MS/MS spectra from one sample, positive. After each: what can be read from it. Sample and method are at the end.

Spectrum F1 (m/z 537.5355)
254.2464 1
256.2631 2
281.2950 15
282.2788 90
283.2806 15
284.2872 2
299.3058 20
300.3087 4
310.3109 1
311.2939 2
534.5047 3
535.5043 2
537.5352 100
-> [M+H]+ of C34H68N2O2; a weak lead is N-[2-(hexadecanoylamino)ethyl]hexadecanamide, CCCCCCCCCCCCCCCC(=O)NCCNC(=O)CCCCCCCCCCCCCCC or something close to it. Estimated probability 0.51. Retention 13.4 min.
Ranked candidates for C34H68N2O2 [M+H]+: N-[2-(hexadecanoylamino)ethyl]hexadecanamide, CCCCCCCCCCCCCCCC(=O)NCCNC(=O)CCCCCCCCCCCCCCC, p=0.40; something else, p=0.60

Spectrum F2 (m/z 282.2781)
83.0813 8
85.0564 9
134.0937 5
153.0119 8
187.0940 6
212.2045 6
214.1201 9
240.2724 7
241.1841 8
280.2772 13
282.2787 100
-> Tentative composition C18H36NO+. A better scan would help confirm this. Retention 13.3 min.

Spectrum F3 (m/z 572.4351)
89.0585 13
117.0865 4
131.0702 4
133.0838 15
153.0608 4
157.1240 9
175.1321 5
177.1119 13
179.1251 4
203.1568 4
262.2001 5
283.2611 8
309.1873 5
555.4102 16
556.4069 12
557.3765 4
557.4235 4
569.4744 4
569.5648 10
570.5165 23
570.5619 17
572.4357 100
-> Neutral losses: NH3 to 555.4102. Tentative composition C28H62NO10+. The call may need more than this one scan. Retention 13.4 min.

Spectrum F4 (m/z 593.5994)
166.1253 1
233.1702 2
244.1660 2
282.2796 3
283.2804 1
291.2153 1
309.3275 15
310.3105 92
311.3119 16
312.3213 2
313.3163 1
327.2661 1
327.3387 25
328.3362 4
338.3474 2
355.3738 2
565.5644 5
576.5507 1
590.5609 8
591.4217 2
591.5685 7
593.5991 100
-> Candidate ion formulas, none certain: C38H77N2O2+, score 0.37. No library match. Retention 13.2 min.

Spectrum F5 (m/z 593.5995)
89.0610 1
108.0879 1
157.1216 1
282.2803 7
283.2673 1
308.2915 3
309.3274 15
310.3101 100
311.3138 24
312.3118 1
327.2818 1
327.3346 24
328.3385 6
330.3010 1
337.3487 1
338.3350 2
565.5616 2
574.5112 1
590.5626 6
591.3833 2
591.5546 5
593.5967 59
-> [M+H]+ of C38H76N2O2; a weak lead is CCCCCCCCCCCCCCCCCC(=O)NCCNC(=O)CCCCCCCCCCCCCCCCC or something close to it. Estimated probability 0.52. Retention 13.3 min.
Ranked candidates for C38H76N2O2 [M+H]+: CCCCCCCCCCCCCCCCCC(=O)NCCNC(=O)CCCCCCCCCCCCCCCCC, p=0.43; something else, p=0.57

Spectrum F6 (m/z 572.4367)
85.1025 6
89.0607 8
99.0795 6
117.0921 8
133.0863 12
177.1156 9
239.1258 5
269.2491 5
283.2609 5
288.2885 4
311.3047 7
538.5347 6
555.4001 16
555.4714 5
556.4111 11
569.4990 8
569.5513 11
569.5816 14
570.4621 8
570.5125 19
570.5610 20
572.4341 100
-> Low-mass fragments fit 117.0921 C6H13O2+, 89.0607 C4H9O2+. Formula: undetermined. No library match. Retention 13.4 min.

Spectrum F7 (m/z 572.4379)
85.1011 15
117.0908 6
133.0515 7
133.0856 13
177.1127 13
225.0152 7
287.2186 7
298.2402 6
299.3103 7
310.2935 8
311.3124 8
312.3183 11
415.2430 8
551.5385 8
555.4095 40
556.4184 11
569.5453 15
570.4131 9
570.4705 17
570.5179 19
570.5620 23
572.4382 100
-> Neutral losses: NH3 to 555.4095. Low-mass fragments fit 85.1011 C6H13+. Formula: undetermined. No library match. Retention 13.2 min.

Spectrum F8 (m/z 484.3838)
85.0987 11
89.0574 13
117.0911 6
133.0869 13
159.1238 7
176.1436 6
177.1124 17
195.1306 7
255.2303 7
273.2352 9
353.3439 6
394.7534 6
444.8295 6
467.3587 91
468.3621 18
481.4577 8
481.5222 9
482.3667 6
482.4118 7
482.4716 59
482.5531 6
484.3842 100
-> Neutral losses: NH3 to 467.3587. Tentative composition C24H54NO8+. The call may need more than this one scan. Estimated probability 0.61. Retention 13.4 min.
Ranked candidates for C24H50O8 [M+NH4]+: CCCCCCCCCCC(O)COCCOCCOCCOCCOCCOCCO, p=0.26; something else, p=0.74

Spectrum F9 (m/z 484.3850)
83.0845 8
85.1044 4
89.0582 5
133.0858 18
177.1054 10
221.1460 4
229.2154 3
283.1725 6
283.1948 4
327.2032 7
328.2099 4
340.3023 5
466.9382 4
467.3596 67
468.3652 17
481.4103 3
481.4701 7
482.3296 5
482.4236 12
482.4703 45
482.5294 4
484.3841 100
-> Neutral losses: NH3 to 467.3596. Low-mass fragments fit 89.0582 C4H9O2+, 83.0845 C6H11+. Formula: undetermined. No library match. Retention 13.3 min.

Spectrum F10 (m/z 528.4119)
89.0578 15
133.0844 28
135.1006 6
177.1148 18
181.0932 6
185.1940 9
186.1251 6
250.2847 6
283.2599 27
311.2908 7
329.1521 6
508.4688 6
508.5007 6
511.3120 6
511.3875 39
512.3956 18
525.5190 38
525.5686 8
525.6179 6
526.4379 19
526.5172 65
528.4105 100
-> Neutral losses: NH3 to 511.3875. Low-mass fragments fit 135.1006 C6H15O3+. Formula: undetermined. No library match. Retention 13.2 min.

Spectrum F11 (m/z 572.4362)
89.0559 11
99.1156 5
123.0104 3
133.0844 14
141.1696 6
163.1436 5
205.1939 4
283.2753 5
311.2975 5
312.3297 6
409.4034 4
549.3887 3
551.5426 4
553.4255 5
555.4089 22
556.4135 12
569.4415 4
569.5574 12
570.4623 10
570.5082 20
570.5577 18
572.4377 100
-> Neutral losses: NH3 to 555.4089. Low-mass fragments fit 99.1156 C7H15+. Formula: undetermined. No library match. Retention 13.2 min.

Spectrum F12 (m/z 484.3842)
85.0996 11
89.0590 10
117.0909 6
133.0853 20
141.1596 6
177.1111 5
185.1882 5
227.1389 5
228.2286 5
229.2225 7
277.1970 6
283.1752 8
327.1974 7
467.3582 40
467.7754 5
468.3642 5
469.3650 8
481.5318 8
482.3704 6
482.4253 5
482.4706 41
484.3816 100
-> Neutral losses: NH3 to 467.3582. Tentative composition C24H54NO8+. The call may need more than this one scan. Retention 13.2 min.

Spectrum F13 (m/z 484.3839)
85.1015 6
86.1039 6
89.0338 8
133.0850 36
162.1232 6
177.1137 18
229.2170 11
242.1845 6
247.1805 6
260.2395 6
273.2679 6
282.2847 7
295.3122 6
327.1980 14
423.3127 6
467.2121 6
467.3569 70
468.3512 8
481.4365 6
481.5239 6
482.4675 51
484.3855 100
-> Neutral losses: NH3 to 467.3569. Tentative composition C24H54NO8+. Estimated probability 0.57. Retention 13.3 min.

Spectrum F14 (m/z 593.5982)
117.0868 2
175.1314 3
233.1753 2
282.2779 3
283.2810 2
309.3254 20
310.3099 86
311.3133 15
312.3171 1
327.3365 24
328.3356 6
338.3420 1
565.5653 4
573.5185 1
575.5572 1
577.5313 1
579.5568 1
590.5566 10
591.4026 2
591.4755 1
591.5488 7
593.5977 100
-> [M+H]+ of C38H76N2O2; a weak lead is CCCCCCCCCCCCCCCCCC(=O)NCCNC(=O)CCCCCCCCCCCCCCCCC or something close to it. Estimated probability 0.52. Retention 13.2 min.
Ranked candidates for C38H76N2O2 [M+H]+: CCCCCCCCCCCCCCCCCC(=O)NCCNC(=O)CCCCCCCCCCCCCCCCC, p=0.43; something else, p=0.57

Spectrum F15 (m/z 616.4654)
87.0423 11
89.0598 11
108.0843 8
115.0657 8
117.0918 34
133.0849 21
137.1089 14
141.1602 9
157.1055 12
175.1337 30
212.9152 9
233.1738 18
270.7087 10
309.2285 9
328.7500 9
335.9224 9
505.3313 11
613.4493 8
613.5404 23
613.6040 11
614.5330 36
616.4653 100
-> Low-mass fragments fit 117.0918 C6H13O2+, 89.0598 C4H9O2+, 87.0423 C4H7O2+. Formula: undetermined. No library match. Retention 13.4 min.

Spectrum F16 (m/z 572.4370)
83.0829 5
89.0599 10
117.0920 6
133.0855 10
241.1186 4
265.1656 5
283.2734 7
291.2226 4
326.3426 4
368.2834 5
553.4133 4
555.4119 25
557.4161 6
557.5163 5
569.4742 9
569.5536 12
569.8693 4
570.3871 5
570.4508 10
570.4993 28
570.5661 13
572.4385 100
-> Neutral losses: NH3 to 555.4119. Low-mass fragments fit 117.0920 C6H13O2+, 89.0599 C4H9O2+. Formula: undetermined. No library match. Retention 13.4 min.

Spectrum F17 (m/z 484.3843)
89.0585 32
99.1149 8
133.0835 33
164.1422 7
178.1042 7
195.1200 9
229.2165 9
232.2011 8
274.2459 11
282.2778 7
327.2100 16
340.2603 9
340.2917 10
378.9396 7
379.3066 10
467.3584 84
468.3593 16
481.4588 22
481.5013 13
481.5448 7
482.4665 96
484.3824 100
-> Neutral losses: NH3 to 467.3584. Low-mass fragments fit 89.0585 C4H9O2+. Formula: undetermined. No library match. Retention 13.4 min.

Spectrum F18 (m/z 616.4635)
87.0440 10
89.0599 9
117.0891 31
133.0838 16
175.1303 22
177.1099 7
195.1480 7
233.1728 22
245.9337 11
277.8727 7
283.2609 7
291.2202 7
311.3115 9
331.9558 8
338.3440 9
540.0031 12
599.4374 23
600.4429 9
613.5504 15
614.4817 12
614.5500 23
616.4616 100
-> Neutral losses: NH3 to 599.4374. Tentative composition C30H66NO11+. Retention 13.3 min.

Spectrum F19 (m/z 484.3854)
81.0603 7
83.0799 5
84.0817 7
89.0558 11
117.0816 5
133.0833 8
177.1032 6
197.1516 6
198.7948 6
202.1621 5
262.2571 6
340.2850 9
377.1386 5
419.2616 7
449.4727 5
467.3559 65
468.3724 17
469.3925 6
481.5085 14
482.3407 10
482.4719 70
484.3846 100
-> Neutral losses: NH3 to 467.3559. Low-mass fragments fit 84.0817 C5H10N+. Formula: undetermined. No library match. Retention 13.3 min.

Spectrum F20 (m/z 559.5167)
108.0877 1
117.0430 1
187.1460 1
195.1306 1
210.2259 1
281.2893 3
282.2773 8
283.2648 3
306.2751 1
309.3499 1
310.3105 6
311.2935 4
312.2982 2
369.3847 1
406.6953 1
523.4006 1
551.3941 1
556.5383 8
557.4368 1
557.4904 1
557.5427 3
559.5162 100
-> Ion formula C34H68N2NaO2+; adduct and structure open. Likely class: Fatty Acyls. Another ion of the same compound would help confirm this. Estimated probability 0.97. Retention 13.3 min.

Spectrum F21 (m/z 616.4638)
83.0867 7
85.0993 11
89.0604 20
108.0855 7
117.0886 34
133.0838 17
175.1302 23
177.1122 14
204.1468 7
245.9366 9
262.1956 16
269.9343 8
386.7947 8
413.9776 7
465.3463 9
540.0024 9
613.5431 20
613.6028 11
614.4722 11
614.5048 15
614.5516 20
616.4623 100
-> Low-mass fragments fit 89.0604 C4H9O2+, 83.0867 C6H11+. Formula: undetermined. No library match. Retention 13.3 min.

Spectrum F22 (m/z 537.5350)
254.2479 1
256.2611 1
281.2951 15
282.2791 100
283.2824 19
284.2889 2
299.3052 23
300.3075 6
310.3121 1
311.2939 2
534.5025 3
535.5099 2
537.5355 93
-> [M+H]+ of C34H68N2O2; a weak lead is N-[2-(hexadecanoylamino)ethyl]hexadecanamide, CCCCCCCCCCCCCCCC(=O)NCCNC(=O)CCCCCCCCCCCCCCC or something close to it. Estimated probability 0.51. Retention 13.4 min.
Ranked candidates for C34H68N2O2 [M+H]+: N-[2-(hexadecanoylamino)ethyl]hexadecanamide, CCCCCCCCCCCCCCCC(=O)NCCNC(=O)CCCCCCCCCCCCCCC, p=0.40; something else, p=0.60

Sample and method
Source: Homo sapiens
MS platform: maXis
Sample: blank injection
Material: sputum
Method: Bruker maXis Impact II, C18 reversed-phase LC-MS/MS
Clinical group: cystic fibrosis
Extract: ethyl acetate and methanol
Project: Longitudinal CF Sputum Samples
Keywords: Cystic Fibrosis
